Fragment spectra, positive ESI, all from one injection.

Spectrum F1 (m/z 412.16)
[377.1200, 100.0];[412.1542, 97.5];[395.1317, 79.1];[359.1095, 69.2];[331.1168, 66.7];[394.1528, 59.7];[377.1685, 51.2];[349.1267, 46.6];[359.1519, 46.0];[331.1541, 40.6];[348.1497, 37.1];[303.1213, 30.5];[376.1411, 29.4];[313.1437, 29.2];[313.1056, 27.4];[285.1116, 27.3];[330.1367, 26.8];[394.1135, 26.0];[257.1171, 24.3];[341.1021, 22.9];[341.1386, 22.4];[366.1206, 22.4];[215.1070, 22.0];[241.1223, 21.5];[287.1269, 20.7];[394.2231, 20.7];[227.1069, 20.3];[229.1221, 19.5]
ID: Unknown. Elutes at 4.0 min.

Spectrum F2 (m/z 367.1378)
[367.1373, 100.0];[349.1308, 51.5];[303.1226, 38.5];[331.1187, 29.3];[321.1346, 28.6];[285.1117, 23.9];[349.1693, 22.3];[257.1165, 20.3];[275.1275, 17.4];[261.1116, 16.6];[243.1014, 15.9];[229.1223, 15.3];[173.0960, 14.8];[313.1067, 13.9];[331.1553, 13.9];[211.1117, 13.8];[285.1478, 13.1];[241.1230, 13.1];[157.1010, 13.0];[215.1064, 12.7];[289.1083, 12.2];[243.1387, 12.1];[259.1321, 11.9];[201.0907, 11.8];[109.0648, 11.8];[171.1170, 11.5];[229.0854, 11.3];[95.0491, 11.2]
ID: By mass alone: 171.1170 C13H15+, 157.1010 C12H13+. Elutes at 4.1 min.

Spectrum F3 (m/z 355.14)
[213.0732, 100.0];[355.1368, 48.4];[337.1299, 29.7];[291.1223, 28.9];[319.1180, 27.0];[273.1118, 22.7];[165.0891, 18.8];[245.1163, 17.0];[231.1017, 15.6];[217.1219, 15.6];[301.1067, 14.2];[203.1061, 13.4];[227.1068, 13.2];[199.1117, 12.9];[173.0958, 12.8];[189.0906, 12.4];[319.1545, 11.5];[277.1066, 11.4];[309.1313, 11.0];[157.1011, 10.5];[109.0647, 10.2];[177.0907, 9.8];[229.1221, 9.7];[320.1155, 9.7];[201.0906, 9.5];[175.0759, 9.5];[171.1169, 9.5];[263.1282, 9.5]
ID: Probably not a sample metabolite as such: calcium adduct ion, CaC14H25N3O5+. (p = 0.64). Elutes at 4.0 min.

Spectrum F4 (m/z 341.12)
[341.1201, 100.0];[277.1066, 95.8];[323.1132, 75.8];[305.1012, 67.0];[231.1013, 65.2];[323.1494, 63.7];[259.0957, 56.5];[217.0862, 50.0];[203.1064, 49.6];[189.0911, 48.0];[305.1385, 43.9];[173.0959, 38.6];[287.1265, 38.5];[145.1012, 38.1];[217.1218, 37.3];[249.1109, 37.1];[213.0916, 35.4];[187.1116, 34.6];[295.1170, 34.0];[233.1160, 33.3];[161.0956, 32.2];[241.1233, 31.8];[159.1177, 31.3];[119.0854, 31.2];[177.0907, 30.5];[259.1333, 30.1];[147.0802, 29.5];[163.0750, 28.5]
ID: By mass alone: 159.1177 C12H15+, 145.1012 C11H13+, 119.0854 C9H11+. Elutes at 4.0 min.

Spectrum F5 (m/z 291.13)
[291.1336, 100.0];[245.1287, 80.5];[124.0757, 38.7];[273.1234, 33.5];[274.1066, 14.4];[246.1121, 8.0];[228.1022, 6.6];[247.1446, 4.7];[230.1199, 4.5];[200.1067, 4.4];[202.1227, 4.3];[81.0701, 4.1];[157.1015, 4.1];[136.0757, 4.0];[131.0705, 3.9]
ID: By mass alone: 81.0701 C6H9+. Elutes at 4.0 min.

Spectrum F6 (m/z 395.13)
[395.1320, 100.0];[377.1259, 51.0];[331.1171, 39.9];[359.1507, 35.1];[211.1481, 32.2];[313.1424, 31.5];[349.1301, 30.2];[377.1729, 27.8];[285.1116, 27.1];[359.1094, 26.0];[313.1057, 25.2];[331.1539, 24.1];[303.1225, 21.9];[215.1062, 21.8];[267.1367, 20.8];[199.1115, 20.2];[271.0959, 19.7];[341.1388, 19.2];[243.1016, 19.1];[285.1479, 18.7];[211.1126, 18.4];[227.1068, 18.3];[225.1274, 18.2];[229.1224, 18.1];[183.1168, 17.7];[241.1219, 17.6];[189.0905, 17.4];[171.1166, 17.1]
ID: By mass alone: 171.1166 C13H15+. Elutes at 4.2 min.

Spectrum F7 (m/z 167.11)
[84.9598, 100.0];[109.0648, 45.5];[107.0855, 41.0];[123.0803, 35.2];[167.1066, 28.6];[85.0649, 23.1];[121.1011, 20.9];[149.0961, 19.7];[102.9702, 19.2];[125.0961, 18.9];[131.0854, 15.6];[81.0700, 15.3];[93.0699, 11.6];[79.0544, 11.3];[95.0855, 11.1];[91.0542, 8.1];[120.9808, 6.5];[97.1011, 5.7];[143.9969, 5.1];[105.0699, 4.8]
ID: Unassigned. Elutes at 4.2 min.

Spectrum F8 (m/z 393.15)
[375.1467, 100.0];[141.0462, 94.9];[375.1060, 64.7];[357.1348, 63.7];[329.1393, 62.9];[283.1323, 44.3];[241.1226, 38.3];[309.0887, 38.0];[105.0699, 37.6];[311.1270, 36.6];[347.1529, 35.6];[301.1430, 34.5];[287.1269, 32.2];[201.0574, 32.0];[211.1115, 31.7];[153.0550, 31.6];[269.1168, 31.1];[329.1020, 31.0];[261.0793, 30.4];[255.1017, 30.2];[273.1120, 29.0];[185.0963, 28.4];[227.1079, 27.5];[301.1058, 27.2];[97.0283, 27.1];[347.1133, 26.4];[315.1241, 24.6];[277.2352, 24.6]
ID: Probably not a sample metabolite as such: calcium adduct ion, CaC15H31NO6S+. (p = 0.61). Elutes at 4.1 min.

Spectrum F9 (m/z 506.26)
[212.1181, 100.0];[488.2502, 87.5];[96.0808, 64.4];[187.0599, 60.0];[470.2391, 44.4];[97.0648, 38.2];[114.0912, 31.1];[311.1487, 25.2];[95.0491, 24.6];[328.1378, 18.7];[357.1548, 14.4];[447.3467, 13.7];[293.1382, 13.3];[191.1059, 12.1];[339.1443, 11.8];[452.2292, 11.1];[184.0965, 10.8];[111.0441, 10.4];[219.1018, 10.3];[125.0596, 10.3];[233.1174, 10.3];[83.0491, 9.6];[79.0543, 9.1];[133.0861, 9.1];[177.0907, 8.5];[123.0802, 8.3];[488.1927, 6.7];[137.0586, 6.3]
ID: By mass alone: 133.0861 C6H13O3+, 96.0808 C6H10N+, 79.0543 C6H7+. Elutes at 4.1 min.

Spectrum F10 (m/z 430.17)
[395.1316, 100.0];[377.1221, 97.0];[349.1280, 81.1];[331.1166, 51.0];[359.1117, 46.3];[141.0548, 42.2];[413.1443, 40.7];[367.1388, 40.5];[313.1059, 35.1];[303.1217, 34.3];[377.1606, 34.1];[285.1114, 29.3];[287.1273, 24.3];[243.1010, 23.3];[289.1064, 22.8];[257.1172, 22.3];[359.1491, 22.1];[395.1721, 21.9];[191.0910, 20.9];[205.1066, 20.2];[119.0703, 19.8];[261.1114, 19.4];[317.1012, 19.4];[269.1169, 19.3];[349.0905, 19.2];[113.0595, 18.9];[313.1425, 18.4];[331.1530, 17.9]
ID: By mass alone: 141.0548 C7H9O3+, 119.0703 C5H11O3+. Elutes at 3.9 min.

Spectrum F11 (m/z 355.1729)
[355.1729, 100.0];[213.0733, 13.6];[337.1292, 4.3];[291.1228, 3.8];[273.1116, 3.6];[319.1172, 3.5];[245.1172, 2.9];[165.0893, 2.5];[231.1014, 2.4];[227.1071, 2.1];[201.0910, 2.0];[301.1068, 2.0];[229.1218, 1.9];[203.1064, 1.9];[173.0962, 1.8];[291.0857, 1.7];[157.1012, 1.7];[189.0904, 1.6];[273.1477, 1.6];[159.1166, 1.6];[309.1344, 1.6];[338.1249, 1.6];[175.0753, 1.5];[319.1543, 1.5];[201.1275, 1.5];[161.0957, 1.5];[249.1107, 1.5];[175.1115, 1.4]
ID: By mass alone: 159.1166 C12H15+, 157.1012 C12H13+. Elutes at 4.0 min.

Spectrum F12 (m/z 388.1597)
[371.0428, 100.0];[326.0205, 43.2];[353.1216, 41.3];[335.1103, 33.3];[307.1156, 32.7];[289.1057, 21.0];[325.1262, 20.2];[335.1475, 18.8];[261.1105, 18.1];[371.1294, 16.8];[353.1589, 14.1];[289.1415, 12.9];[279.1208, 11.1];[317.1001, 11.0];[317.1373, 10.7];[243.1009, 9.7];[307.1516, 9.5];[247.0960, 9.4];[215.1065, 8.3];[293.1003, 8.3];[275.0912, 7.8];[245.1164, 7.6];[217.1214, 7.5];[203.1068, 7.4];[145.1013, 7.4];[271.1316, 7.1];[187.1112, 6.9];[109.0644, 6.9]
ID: By mass alone: 145.1013 C11H13+. Elutes at 4.0 min.

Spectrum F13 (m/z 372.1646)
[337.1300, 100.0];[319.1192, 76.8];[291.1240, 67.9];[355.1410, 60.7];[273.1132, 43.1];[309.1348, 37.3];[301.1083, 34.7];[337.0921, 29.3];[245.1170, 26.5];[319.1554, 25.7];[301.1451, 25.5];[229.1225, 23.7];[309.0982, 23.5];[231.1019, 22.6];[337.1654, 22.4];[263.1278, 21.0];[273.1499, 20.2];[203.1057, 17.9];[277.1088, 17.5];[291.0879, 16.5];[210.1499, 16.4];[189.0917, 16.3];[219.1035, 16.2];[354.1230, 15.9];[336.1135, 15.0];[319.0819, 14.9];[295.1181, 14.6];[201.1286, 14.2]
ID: No annotation. Elutes at 4.0 min.

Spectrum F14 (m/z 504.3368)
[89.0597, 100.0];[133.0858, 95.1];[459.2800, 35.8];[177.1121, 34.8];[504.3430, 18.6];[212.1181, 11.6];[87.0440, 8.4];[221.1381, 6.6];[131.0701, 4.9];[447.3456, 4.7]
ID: By mass alone: 89.0597 C4H9O2+, 87.0440 C4H7O2+. Often a marker: 89.0597 (polyethylene glycol unit); isomers are possible. Elutes at 4.1 min.

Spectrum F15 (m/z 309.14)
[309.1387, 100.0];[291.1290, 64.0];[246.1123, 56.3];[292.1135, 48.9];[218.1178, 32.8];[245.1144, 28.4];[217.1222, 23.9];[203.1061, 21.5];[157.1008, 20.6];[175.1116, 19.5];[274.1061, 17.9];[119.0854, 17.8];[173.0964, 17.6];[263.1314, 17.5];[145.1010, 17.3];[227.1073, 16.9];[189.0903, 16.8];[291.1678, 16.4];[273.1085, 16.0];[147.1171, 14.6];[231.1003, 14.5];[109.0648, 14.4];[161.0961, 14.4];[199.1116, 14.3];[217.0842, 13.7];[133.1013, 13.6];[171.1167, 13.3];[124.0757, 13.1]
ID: By mass alone: 171.1167 C13H15+, 157.1008 C12H13+, 145.1010 C11H13+, 119.0854 C9H11+. Elutes at 3.9 min.

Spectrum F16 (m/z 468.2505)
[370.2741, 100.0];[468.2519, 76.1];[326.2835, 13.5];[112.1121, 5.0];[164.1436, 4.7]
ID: By mass alone: 112.1121 C7H14N+. Elutes at 3.9 min.

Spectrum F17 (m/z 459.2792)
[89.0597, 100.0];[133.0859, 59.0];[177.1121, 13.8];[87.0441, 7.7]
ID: By mass alone: 89.0597 C4H9O2+, 87.0441 C4H7O2+. Often a marker: 89.0597 (polyethylene glycol unit); isomers are possible. Elutes at 4.1 min.

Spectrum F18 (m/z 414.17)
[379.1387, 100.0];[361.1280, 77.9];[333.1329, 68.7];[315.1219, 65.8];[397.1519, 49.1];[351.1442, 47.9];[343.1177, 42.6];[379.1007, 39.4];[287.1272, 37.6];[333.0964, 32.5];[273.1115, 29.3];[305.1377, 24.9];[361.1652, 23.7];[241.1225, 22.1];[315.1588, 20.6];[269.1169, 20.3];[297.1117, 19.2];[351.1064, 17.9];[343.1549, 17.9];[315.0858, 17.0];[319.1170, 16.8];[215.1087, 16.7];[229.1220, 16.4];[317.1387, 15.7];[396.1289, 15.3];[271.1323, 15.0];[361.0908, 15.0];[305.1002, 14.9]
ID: Reads as metal adduct ion. (p = 0.71). Elutes at 4.1 min.

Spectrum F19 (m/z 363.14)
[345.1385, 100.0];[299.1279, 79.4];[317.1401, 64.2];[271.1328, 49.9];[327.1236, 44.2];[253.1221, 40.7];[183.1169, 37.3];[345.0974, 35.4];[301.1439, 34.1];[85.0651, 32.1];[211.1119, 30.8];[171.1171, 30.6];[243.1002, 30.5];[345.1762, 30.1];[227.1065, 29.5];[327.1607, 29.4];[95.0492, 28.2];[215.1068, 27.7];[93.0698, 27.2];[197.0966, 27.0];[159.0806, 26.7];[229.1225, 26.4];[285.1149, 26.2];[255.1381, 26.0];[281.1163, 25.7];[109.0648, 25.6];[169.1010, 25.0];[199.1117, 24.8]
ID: By mass alone: 171.1171 C13H15+, 169.1010 C13H13+, 93.0698 C7H9+, 85.0651 C5H9O+. Elutes at 4.0 min.

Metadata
Source given for the study: environmental samples
Mass spectrometer: Q Exactive
Sample metadata: material: coral reef seawater dissolved organic matter; extract: PPL solid phase extraction; setting: coral reef
Data set: Coral Reef DOM - HRAMP
